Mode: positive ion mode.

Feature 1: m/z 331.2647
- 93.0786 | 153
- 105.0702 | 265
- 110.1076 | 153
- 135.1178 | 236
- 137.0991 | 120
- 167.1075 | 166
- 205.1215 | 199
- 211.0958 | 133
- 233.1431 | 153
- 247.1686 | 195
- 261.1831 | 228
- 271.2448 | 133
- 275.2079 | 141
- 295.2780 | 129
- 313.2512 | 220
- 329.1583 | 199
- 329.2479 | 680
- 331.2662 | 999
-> Precursor loses C2H4O2 to 271.2448. Ranked ion formulas (unconfirmed): C22H35O2+ (score 0.75, explains 31%). Top candidate: [M+H]+ of C22H34O2. If C22H35O2+: assigned ions: 247.1686 C16H23O2+, 167.1075 C10H15O2+, 135.1178 C10H15+, 105.0702 C8H9+. Observed at 9.9 min.

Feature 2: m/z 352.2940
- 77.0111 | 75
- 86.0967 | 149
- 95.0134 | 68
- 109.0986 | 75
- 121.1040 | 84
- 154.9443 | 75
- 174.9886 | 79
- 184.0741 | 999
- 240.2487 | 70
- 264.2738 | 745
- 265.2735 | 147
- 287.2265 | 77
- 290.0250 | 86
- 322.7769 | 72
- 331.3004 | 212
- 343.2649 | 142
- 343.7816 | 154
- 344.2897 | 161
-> Fragments with one fitting formula: 95.0134 C5H3O2+, 86.0967 C5H12N+. Observed at 10.0 min.

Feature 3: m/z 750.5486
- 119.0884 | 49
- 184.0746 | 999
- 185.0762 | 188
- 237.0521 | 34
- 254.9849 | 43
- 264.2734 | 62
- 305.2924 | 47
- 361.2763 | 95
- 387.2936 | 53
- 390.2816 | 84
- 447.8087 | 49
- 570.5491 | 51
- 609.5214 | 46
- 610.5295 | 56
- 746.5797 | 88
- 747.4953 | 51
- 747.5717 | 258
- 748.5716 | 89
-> Ion formula probably C40H81NO7PS+. Likely class: Glycerophospholipids. Confidence 0.74. Observed at 10.0 min.
Annotated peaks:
- 570.5491 C35H72NO4+
- 387.2936 C22H43O3S+
- 184.0746 C5H15NO4P+
- 119.0884 C6H15S+

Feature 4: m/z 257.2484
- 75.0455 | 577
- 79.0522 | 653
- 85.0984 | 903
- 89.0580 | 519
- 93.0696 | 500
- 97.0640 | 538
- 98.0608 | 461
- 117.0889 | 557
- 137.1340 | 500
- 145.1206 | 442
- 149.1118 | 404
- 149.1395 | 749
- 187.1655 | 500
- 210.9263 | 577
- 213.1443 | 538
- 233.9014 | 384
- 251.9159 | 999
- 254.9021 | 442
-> Unknown. Observed at 10.0 min.

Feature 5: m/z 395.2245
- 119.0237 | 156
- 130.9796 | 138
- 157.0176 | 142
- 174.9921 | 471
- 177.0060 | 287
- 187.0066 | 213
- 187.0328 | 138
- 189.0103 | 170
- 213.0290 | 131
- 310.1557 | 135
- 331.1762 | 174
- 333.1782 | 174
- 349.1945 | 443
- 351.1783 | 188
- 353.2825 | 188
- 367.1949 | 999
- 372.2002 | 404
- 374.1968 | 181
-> Precursor loses C2H4 to 367.1949. Observed at 10.0 min.

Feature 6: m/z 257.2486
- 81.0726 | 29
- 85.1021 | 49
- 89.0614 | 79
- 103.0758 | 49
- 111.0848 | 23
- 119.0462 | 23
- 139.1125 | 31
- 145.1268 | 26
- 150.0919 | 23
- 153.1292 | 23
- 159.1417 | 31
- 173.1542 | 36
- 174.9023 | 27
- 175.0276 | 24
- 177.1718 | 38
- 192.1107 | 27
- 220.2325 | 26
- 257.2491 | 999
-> Ion formula probably C16H33O2+. Observed at 10.0 min.

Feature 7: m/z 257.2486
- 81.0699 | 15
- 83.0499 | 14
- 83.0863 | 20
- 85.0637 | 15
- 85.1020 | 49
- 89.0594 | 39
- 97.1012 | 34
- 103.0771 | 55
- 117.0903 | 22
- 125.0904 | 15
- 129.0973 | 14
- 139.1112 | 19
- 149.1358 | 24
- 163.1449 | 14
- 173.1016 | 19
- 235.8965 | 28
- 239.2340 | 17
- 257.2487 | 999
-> Ion formula C16H33O2+; adduct and structure open. Observed at 10.0 min.

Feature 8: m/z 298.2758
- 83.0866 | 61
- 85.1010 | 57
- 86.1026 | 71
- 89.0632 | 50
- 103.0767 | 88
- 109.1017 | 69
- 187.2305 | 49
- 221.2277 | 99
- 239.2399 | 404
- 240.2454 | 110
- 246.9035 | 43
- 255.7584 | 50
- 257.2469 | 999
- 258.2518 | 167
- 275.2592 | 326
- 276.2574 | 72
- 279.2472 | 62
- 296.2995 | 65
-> Ion formula C18H36NO2+; adduct and structure open. A better scan would help confirm this. Observed at 10.0 min.

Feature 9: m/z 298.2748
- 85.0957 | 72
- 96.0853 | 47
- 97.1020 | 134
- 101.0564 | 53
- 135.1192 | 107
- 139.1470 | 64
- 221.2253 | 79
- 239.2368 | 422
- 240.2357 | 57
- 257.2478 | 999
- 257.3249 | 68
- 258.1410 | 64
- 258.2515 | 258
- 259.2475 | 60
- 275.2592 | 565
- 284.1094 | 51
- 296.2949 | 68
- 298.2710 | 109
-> Ion formula C18H36NO2+; adduct and structure open. A better scan would help confirm this. Confidence 0.92. Observed at 10.0 min.
Annotated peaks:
- 257.2478 C16H33O2+ (loss of C2H3N)
- 239.2368 C16H31O+ (loss of C2H5NO)
- 97.1020 C7H13+

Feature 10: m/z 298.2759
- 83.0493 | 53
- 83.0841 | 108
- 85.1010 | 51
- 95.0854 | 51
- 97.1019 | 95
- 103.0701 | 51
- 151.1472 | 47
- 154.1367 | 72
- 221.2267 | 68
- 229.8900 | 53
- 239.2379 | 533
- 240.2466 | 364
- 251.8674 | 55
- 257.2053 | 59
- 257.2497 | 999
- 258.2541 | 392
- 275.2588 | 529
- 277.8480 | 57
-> Ion formula C18H36NO2+; adduct and structure open. A better scan would help confirm this. Observed at 10.1 min.

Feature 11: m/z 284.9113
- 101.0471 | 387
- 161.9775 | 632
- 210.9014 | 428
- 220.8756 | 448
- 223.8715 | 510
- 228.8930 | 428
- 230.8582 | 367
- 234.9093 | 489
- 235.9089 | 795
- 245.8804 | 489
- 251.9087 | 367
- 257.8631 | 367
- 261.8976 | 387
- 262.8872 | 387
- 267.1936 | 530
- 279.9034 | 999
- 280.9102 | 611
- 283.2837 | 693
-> Reads as inorganic or metal-containing ion. Confidence 0.65. Observed at 10.1 min.

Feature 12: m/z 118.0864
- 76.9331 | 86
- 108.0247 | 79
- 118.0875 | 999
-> Ion formula probably C5H12NO2+. A better scan would help confirm this. Observed at 10.1 min.

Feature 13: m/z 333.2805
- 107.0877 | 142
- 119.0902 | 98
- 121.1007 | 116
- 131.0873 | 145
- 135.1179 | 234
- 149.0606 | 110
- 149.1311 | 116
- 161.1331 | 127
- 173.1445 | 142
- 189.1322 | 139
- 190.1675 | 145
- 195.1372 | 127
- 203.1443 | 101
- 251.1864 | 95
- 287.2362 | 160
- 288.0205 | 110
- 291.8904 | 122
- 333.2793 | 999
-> Ion formula C22H37O2+; adduct and structure open. A better scan would help confirm this. Observed at 10.2 min.

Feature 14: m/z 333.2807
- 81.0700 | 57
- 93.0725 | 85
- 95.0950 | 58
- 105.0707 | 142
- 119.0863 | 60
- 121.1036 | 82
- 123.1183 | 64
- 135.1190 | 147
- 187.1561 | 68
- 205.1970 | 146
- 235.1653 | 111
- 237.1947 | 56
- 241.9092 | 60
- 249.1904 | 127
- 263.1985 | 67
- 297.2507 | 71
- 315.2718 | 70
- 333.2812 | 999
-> Ion formula C22H37O2+; adduct and structure open. A better scan would help confirm this. Observed at 10.2 min.

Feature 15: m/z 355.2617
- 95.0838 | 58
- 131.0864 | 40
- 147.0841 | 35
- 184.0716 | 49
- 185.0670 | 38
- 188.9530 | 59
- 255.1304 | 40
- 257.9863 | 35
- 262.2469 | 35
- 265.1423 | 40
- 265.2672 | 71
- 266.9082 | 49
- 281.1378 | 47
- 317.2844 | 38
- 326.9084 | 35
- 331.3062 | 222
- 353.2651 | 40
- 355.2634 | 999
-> Ion formula C22H36NaO2+; adduct and structure open. Another ion of the same compound would help confirm this. Observed at 10.2 min.

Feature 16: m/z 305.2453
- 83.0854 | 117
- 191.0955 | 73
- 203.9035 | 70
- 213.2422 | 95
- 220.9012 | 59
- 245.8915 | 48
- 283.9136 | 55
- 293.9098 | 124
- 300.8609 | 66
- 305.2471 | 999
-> Ion formula C18H34NaO2+; adduct and structure open. Another ion of the same compound would help confirm this. Observed at 10.2 min.

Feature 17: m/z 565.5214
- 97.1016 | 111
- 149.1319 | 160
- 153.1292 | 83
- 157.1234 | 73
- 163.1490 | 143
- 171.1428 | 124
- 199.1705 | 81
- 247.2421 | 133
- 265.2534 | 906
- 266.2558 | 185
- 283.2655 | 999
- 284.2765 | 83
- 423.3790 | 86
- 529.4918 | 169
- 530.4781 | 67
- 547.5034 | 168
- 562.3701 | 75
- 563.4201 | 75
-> Ion formula C36H69O4+; adduct and structure open. Observed at 10.2 min.

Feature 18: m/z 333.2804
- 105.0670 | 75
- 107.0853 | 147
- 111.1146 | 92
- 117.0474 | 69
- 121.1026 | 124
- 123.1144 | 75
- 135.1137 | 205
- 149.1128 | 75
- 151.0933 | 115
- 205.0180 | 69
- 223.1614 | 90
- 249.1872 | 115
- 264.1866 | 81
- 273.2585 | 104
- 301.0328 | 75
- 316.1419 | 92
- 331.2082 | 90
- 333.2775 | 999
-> Ion formula C22H37O2+; adduct and structure open. A better scan would help confirm this. Observed at 10.2 min.

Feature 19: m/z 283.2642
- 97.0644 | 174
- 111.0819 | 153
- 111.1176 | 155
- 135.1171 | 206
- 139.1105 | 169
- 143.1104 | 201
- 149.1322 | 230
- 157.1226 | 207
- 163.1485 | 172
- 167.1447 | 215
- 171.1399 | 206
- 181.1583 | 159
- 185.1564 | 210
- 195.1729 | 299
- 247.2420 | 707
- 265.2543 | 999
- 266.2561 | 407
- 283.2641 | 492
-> Ion formula C18H35O2+; adduct and structure open. A better scan would help confirm this. Confidence 0.97. Observed at 10.2 min.
Annotated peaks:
- 283.2641 C18H35O2+ precursor
- 265.2543 C18H33O+ (loss of H2O)
- 247.2420 C18H31+ (loss of 2 H2O)
- 181.1583 C12H21O+
- 157.1226 C9H17O2+
- 149.1322 C11H17+
- 135.1171 C10H15+
- 111.1176 C8H15+
- 97.0644 C6H9O+

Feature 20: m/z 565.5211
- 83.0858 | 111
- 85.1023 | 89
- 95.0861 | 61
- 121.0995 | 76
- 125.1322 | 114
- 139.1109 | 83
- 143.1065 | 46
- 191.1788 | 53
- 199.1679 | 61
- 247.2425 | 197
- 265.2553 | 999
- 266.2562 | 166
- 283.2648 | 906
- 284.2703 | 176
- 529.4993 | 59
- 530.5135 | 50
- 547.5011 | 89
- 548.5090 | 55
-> Ion formula probably C36H69O4+. A better scan would help confirm this. Observed at 10.2 min.

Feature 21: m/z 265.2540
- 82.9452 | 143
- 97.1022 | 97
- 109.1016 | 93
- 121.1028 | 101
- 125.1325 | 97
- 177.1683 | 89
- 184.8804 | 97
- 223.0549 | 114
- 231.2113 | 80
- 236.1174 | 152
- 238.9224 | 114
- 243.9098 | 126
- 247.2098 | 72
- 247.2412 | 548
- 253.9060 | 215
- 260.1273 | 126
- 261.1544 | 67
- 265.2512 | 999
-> Fragments with one fitting formula: 125.1325 C9H17+, 109.1016 C8H13+, 97.1022 C7H13+. Observed at 10.2 min.

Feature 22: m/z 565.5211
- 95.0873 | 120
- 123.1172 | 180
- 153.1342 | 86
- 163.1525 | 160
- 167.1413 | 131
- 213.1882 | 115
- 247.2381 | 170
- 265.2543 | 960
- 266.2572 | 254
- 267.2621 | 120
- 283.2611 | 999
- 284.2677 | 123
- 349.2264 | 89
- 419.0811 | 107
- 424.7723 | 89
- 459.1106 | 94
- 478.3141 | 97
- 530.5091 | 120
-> Ion formula probably C36H69O4+. Observed at 10.3 min.

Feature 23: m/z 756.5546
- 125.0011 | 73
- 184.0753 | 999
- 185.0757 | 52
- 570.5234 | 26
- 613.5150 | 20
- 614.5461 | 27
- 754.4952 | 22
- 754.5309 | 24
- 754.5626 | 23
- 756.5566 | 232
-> Ion C42H79NO8P+, likely [M+H]+ of C42H78NO8P; structure open. Likely class: Glycerophospholipids. A better scan would help confirm this. Confidence 0.88. Observed at 10.3 min.
Annotated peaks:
- 756.5566 C42H79NO8P+ precursor
- 184.0753 C12H10NO+

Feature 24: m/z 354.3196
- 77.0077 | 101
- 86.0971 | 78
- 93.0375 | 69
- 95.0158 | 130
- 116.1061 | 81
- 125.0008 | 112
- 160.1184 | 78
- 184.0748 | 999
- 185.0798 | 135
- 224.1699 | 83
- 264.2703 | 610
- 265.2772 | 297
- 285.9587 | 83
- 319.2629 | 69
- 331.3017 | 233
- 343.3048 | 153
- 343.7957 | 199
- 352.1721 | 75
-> Fragments with one fitting formula: 86.0971 C5H12N+. Observed at 10.3 min.

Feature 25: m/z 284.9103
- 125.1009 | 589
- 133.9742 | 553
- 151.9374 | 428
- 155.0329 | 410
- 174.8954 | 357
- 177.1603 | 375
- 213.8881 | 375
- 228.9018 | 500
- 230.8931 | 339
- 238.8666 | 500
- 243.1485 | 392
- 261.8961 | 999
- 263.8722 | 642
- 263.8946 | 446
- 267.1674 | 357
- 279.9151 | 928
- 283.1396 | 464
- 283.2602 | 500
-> Reads as inorganic or metal-containing ion. Confidence 0.65. Observed at 10.4 min.

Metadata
Source: Mus musculus
Mass spectrometer: Bruker impact HD (Q-TOF)
Preparation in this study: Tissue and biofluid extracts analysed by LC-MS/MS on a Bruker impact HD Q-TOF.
Sample metadata: material: fetal intestine; treatment: saline (vehicle control); time: embryonic day 17.5
Dataset: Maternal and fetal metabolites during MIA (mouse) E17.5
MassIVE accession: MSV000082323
